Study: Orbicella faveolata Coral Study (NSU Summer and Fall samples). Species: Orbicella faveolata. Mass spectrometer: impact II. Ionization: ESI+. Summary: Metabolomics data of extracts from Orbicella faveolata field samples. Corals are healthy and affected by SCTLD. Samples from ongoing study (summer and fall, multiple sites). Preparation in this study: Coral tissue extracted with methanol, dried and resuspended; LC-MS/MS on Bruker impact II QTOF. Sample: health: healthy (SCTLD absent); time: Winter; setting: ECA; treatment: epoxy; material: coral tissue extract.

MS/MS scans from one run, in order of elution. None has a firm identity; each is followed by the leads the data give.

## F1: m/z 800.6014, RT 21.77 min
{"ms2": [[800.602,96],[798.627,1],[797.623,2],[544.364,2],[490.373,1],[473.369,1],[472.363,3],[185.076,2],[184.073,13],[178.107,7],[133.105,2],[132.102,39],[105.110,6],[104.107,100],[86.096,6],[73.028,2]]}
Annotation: Main product ions: 178.107 C7H16NO4+, 132.102 C6H14NO2+, 104.107 C5H14NO+. Ion formula probably C48H82NO8+.

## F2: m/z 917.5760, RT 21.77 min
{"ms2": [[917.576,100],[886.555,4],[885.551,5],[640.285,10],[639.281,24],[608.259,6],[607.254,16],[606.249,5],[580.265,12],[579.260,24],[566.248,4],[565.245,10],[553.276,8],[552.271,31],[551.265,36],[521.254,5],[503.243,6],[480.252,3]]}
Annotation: Ion C56H77N4O7+, likely [M+H]+ of C56H76N4O7; structure open. Class: Tetrapyrroles and derivatives. A better scan would help confirm this.
Candidates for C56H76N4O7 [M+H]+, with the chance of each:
  C=Cc1c(C)c2cc3nc(c4c5nc(cc6[nH]c(cc1[nH]2)c(C)c6CC)C(C)=C5C(=O)OC4(OC)C(=O)OC)C(CCC(=O)OCC=C(C)CCCC(C)CCCC(C)CCCC(C)C)C3C 29%
  C=Cc1c2[nH]c(c1C)C=C1N=C(C(=C(O)C(=O)OC)C3=NC(=CC4=NC(=C2)C(C)=C4CC)C(C)=C3C(=O)OC)C(CCC(=O)OCC=C(C)CCCC(C)CCCC(C)CCCC(C)C)C1C 20%
  none of these 51%

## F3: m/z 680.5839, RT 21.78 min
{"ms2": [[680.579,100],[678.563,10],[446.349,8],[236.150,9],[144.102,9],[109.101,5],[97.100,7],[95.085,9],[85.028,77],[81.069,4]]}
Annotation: Ranked ion formulas (unconfirmed): C41H78NO6+, score 0.53. Assuming C41H78NO6+: fragments: 95.085 C7H11+, 85.028 C4H5O2+.

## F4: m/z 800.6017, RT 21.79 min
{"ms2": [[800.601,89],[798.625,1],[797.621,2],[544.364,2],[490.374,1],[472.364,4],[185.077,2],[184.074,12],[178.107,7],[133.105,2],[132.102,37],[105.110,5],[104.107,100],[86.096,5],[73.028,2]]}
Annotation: Main product ions: 178.107 C7H16NO4+, 132.102 C6H14NO2+, 104.107 C5H14NO+, 86.096 C5H12N+. Ion formula probably C48H82NO8+.

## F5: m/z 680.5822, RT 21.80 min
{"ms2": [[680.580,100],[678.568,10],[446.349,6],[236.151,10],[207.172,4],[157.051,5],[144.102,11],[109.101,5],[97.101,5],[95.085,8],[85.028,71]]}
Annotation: By mass alone: 144.102 C7H14NO2+, 109.101 C8H13+, 97.101 C7H13+, 95.085 C7H11+, 85.028 C4H5O2+.

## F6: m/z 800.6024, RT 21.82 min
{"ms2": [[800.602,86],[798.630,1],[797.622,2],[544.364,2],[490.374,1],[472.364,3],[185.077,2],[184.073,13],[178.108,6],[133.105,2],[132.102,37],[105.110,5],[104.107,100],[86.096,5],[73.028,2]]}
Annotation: Peaks explained: 178.108 C7H16NO4+, 132.102 C6H14NO2+, 104.107 C5H14NO+, 86.096 C5H12N+. Ion formula probably C48H82NO8+.

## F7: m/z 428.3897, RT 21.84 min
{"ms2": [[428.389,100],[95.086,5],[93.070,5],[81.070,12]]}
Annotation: Ion formula probably C29H50NO+. A better scan would help confirm this.

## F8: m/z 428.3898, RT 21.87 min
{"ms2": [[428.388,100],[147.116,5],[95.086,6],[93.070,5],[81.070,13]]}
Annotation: Ion formula probably C29H50NO+. A better scan would help confirm this.
